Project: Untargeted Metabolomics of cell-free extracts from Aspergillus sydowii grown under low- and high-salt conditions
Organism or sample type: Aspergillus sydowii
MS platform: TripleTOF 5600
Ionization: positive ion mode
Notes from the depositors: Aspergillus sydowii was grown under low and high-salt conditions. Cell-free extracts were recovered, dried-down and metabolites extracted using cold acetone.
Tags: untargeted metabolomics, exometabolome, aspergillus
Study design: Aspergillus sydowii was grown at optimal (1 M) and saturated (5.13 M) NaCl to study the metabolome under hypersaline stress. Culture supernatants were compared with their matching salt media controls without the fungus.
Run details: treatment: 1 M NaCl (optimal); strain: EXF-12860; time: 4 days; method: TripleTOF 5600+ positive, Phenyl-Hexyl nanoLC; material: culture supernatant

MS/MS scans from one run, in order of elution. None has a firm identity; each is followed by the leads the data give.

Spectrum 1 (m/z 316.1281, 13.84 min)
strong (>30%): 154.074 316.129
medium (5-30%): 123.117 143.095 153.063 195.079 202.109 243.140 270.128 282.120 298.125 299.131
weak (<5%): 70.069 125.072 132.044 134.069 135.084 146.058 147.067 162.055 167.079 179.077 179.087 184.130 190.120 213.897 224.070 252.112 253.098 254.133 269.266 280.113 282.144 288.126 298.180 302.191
C16H18N3O4+; most likely C16H17N3O4 as [M+H]+. No structure assigned.

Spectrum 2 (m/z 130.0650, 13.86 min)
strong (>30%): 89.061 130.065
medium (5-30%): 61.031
Tentative composition C9H8N+.

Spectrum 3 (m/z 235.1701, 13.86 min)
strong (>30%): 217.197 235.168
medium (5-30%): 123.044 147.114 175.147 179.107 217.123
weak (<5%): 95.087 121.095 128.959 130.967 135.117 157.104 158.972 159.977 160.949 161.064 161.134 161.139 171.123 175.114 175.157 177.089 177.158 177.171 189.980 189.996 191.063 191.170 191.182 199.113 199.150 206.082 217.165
Tentative composition C15H23O2+.

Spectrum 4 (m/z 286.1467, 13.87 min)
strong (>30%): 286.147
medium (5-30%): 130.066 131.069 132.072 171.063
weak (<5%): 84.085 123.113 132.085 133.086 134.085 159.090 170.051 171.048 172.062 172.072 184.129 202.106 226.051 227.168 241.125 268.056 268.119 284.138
Mass differences fit CH3NO to 241.125. Fragments with one fitting formula: 130.066 C9H8N+. Often a marker: 130.066 (indole methylene); isomers are possible. No confident formula. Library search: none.

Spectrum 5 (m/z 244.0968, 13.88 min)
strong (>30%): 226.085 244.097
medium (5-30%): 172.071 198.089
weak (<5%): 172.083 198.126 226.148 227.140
Tentatively 3-phenyl-2-(propanoylamino)propanoic acid, CCC(=O)NC(Cc1ccccc1)C(=O)O (C12H15NO3, [M+Na]+). Class: Carboxylic acids and derivatives. This ion alone may not settle the call. (p = 0.62).
Peaks: 198.089: C11H13NNaO+ (loss of CH2O2); 226.085: C12H13NNaO2+ (loss of H2O); 244.097: precursor

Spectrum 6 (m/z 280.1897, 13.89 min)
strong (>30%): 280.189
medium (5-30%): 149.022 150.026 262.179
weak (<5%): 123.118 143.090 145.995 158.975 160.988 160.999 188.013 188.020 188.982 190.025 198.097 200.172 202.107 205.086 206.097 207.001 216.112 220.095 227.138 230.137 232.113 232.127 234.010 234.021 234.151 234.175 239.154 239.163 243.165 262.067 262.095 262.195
Mass differences fit H2O to 262.179. Fragments with one fitting formula: 123.118 C9H15+. No confident formula. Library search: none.

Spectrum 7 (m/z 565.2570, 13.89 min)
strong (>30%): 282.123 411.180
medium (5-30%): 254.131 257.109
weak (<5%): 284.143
Tentative composition C32H33N6O4+. (p = 0.58).
Peaks: 257.109: C18H13N2+; 282.123: C16H16N3O2+
Structure candidates for C32H32N6O4 [M+H]+, most likely first: 0.11 O=C1NC(Cc2cn(C34CC5C(=O)N6CCCC6C(=O)N5C3Nc3ccccc34)c3ccccc23)C(=O)N2CCCC12 (in silico); 0.08 Iso-naseseazine B, O=C1NC(Cc2c[nH]c3cc(C45CC6C(=O)N7CCCC7C(=O)N6C4Nc4ccccc45)ccc23)C(=O)N2CCCC12; 0.81 something else

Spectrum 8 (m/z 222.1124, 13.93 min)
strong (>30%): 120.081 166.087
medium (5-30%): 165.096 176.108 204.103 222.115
[M+H]+ of C12H15NO3, probably 3-phenyl-2-(propanoylamino)propanoic acid, CCC(=O)NC(Cc1ccccc1)C(=O)O. Class: Carboxylic acids and derivatives. (p = 0.74).
Peaks: 120.081: C8H10N+ phenylalanine immonium; 166.087: C9H12NO2+ (loss of C3H4O); 176.108: C11H14NO+ (loss of CH2O2); 204.103: C12H14NO2+ (loss of H2O); 222.115: precursor
Structure candidates for C12H15NO3 [M+H]+, most likely first: 0.74 3-phenyl-2-(propanoylamino)propanoic acid, CCC(=O)NC(Cc1ccccc1)C(=O)O; 0.26 something else

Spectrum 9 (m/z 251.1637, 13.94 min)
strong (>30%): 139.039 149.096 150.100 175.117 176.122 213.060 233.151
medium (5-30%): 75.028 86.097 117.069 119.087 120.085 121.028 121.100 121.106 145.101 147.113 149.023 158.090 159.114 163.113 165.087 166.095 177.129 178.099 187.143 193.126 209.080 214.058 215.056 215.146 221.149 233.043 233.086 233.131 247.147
Fragments with one fitting formula: 86.097 C5H12N+. No confident formula. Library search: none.

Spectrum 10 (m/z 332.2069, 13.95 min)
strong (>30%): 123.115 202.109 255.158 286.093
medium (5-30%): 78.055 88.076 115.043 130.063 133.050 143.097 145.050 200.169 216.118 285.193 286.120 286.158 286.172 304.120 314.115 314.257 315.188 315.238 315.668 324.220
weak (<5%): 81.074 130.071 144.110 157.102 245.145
Fragments with one fitting formula: 88.076 C4H10NO+, 78.055 C2H8NO2+. No confident formula. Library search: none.

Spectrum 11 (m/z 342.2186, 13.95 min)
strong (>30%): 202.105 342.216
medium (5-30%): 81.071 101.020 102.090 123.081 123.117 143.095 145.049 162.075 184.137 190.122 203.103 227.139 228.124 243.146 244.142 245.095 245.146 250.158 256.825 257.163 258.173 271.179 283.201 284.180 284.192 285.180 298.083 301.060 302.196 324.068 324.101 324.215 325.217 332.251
Fragments with one fitting formula: 123.117 C9H15+, 81.071 C6H9+. No confident formula. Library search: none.

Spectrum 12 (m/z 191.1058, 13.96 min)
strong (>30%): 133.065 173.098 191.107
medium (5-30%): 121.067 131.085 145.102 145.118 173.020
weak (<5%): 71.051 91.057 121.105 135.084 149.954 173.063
The ion is C12H15O2+. This scan alone may not settle the call. (p = 0.98).
Peaks: 131.085: C10H11+ (loss of C2H4O2); 133.065: C9H9O+ (loss of C3H6O); 145.102: C11H13+ (loss of CH2O2); 173.098: C12H13O+ (loss of H2O); 191.107: precursor

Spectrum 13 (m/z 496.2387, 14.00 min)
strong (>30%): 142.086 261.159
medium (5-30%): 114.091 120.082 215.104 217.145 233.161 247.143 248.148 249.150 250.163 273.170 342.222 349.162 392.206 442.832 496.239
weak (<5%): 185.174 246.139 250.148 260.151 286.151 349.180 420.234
[M+H]+ of C25H32F3N3O4, probably Silodosin, CC(Cc1cc2c(c(C(N)=O)c1)N(CCCO)CC2)NCCOc1ccccc1OCC(F)(F)F. Class: Indoles and derivatives. (p = 0.87).
Peaks: 114.091: C6H12NO+; 142.086: C7H12NO2+; 217.145: C11H21O4+; 246.139: C14H17FN3+; 248.148: C12H20F2NO2+; 496.239: precursor
Structure candidates for C25H32F3N3O4 [M+H]+, most likely first: 0.87 Silodosin, CC(Cc1cc2c(c(C(N)=O)c1)N(CCCO)CC2)NCCOc1ccccc1OCC(F)(F)F; 0.13 something else

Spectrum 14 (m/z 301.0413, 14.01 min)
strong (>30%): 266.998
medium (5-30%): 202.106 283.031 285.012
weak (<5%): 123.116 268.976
Likely siloxane background ion. (p = 0.95)

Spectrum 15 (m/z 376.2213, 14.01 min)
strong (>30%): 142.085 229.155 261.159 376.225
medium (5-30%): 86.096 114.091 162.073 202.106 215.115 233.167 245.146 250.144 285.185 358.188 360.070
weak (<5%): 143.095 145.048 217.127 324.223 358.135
C20H30N3O4+; most likely C20H29N3O4 as [M+H]+. No structure assigned. (p = 0.81).
Peaks: 86.096: C5H12N+; 114.091: C6H12NO+; 142.085: C7H12NO2+; 202.106: C9H16NO4+; 229.155: C11H21N2O3+; 233.167: C14H21N2O+; 250.144: C14H20NO3+; 261.159: C15H21N2O2+; 285.185: C19H25O2+ (loss of CH5N3O2); 376.225: precursor
Structure candidates for C20H29N3O4 [M+H]+, most likely first: 0.20 CC(C)C(C(=O)N1CCCC1C(=O)O)N(C)C(=O)C(N)Cc1ccccc1 (in silico); 0.80 something else

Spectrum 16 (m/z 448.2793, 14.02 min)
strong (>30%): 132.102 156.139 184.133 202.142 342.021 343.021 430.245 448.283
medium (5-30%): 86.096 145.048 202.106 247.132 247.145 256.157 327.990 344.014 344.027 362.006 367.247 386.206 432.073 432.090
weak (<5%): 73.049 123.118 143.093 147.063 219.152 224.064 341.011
Tentative composition C24H38N3O5+. This scan alone may not settle the call. (p = 0.72).
Peaks: 86.096: C5H12N+; 132.102: C6H14NO2+; 156.139: C9H18NO+; 184.133: C10H18NO2+; 202.106: C9H16NO4+; 202.142: C10H20NO3+; 247.132: C15H19O3+; 247.145: C14H19N2O2+; 367.247: C21H35O5+ (loss of C3H3N3); 386.206: C21H28N3O4+ (loss of C3H10O); 448.283: precursor
